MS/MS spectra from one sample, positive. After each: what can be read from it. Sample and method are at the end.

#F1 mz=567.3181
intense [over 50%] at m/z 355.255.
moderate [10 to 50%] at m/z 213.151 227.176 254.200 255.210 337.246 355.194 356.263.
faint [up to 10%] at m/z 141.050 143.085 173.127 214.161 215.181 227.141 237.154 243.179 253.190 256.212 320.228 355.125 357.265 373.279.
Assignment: Ion formula probably C30H47O10+. A better scan would help confirm this. Observed at 4.8 min.

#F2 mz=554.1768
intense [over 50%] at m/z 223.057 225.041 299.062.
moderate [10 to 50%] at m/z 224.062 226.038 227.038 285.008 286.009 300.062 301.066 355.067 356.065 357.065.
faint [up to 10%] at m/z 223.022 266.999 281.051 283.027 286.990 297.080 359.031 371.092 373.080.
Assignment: Likely siloxane background ion. Estimated probability 0.95. Observed at 7.6 min.

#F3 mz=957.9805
intense [over 50%] at m/z 479.491 [C31H63N2O+].
moderate [10 to 50%] at m/z 480.493 501.471.
faint [up to 10%] at m/z 186.220 268.300 [C18H38N+] 269.304 475.464 [C31H59N2O+] 476.466 481.500 502.476.
Assignment: Ion formula probably C62H125N4O2+. Another ion of the same compound would help confirm this. Estimated probability 0.67. Observed at 9.6 min.

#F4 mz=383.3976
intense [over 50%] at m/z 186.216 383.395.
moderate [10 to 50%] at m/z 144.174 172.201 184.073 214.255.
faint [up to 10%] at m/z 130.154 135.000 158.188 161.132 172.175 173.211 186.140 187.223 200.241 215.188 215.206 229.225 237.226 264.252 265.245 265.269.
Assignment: Fragments with one fitting formula: 161.132 C12H17+, 144.174 C9H22N+. Observed at 8.4 min.

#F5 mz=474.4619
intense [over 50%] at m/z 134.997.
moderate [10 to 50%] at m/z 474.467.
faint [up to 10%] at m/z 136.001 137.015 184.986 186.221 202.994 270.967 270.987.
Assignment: Ion formula probably C30H61NNaO+. Another ion of the same compound would help confirm this. Much of the strong signal is not assigned to this ion. Observed at 10.0 min.

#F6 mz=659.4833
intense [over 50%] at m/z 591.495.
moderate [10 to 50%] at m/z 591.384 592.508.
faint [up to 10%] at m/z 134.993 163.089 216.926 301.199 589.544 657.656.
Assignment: Tentative formulas, best first: C38H68NaO7+ (62% of fragment height). Observed at 10.2 min.

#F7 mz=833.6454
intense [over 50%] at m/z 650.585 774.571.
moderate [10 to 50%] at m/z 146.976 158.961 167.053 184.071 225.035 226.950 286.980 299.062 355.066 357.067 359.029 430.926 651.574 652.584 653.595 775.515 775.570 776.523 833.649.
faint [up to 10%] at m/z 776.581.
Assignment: A weak lead: SM 42:3;O2, C47H91N2O6P, [M+Na]+. Observed at 12.3 min.

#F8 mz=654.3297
intense [over 50%] at m/z 581.244 [C29H43O8P2+].
moderate [10 to 50%] at m/z 337.018 393.084 [C15H23O8P2+] 525.177 [C25H35O8P2+] 582.240 [C28H42NO8P2+] 637.307 [C33H51O8P2+] 638.314.
faint [up to 10%] at m/z 96.087 147.115 184.066 229.101 [C18H13+] 239.038 336.952 338.026 469.061 469.118 [C21H27O8P2+] 526.117 526.182 581.119 583.210 583.240 622.042.
Assignment: Ion formula probably C33H54NO8P2+. The call may need more than this one scan. Estimated probability 0.61. Observed at 7.5 min.

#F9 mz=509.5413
intense [over 50%] at m/z 509.541.
moderate [10 to 50%] at m/z 214.252 [C14H32N+] 242.284 [C16H36N+] 243.284 270.314 [C18H40N+] 506.544.
faint [up to 10%] at m/z 155.185 176.057 215.261 242.248 [C15H32NO+] 271.296 271.322 285.290 [C17H37N2O+] 506.517 507.536.
Assignment: C33H69N2O+; most likely C33H68N2O as [M+H]+. No structure assigned. Estimated probability 0.84. Observed at 11.4 min.
Candidates for C33H68N2O [M+H]+, with the chance of each: 1-octadecyl-3-tetradecylurea, CCCCCCCCCCCCCCCCCCNC(=O)NCCCCCCCCCCCCCC: 46% | 1,3-dihexadecylurea, CCCCCCCCCCCCCCCCNC(=O)NCCCCCCCCCCCCCCCC: 22% | other: 32%

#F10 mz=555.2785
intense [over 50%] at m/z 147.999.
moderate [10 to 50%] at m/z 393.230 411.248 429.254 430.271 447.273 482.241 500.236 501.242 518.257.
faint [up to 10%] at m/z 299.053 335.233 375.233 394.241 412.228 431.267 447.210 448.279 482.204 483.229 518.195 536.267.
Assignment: C26H45NNaO8S+; most likely C26H45NO8S as [M+Na]+. No structure assigned. The selected precursor is its M+1 isotope peak. Estimated probability 0.76. Observed at 4.0 min.

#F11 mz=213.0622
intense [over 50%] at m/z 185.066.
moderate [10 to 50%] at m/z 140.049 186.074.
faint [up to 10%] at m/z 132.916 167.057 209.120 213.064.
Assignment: Ion formula probably C10H10N2NaO2+. Another ion of the same compound would help confirm this. Observed at 2.6 min.

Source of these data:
Source given for the study: animalia
Instrument: maXis
Preparation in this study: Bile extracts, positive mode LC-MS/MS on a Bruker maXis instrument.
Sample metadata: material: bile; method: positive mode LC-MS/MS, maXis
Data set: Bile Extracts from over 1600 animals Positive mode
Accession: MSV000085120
